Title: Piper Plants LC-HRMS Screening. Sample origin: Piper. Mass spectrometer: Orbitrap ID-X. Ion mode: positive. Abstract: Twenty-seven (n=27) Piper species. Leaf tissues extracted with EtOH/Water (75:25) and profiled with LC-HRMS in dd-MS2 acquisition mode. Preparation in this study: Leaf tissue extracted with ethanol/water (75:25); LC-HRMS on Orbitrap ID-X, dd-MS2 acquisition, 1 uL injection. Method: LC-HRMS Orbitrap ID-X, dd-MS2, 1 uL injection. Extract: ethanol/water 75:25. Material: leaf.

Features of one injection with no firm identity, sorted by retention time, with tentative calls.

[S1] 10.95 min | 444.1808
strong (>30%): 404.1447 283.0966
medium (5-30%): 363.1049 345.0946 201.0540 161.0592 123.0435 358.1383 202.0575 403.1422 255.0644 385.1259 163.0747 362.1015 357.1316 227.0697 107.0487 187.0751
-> Reads as calcium adduct ion (CaC17H37O8Cl+).

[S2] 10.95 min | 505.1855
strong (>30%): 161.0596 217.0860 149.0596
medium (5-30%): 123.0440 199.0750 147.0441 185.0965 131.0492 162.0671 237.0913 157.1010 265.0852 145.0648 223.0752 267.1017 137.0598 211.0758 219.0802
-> Reads as calcium adduct ion (CaC17H39NO11S+).

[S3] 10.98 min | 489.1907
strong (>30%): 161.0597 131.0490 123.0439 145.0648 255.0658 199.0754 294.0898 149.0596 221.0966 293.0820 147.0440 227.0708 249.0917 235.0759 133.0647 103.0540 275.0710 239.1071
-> Reads as calcium adduct ion (CaC17H39NO10S+).

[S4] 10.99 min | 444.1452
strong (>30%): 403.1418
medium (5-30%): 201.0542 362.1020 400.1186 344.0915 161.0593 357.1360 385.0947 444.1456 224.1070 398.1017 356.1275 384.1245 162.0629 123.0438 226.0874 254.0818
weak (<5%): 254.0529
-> Fragments with one fitting formula: 123.0438 C7H7O2+. Tentative formulas, best first: C23H23FNO7+ 0.17. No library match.

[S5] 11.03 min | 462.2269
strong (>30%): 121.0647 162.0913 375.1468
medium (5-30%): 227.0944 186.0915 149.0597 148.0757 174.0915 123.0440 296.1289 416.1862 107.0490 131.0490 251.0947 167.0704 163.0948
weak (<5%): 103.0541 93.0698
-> Ion C28H32NO5+, likely [M+H]+ of C28H31NO5; structure open.
Peak formulas, by exact mass: 375.1468 = C23H21NO4+•; 227.0944 = C14H13NO2+•; 186.0915 = C12H12NO+; 174.0915 = C11H12NO+; 167.0704 = C9H11O3+; 162.0913 = C10H12NO+; 149.0597 = C9H9O2+; 148.0757 = C9H10NO+; 131.0490 = C9H7O+; 123.0440 = C7H7O2+; 121.0647 = C8H9O+; 107.0490 = C7H7O+; 103.0541 = C8H7+; 93.0698 = C7H9+

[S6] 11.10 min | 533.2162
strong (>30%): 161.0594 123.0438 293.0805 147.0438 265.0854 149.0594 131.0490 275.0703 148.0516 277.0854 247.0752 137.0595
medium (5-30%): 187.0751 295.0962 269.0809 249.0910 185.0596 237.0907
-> Tentative formulas, best first: C31H33O8+ 0.71. Under C31H33O8+: assigned ions: 295.0962 C18H15O4+, 293.0805 C18H13O4+, 277.0854 C18H13O3+, 275.0703 C18H11O3+, 269.0809 C16H13O4+, 265.0854 C17H13O3+, 249.0910 C17H13O2+, 247.0752 C17H11O2+, 237.0907 C16H13O2+, 187.0751 C12H11O2+, 185.0596 C12H9O2+, 161.0594 C10H9O2+, 149.0594 C9H9O2+, 147.0438 C9H7O2+, 137.0595 C8H9O2+, 131.0490 C9H7O+, 123.0438 C7H7O2+. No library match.

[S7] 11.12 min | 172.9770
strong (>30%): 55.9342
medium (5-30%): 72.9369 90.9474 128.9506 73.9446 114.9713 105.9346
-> Likely inorganic or metal-containing ion.

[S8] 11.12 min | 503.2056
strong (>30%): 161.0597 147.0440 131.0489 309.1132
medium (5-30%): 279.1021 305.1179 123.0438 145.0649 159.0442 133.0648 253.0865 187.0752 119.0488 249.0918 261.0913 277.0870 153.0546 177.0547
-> Fragments with one fitting formula: 153.0546 C8H9O3+, 123.0438 C7H7O2+. No confident formula. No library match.
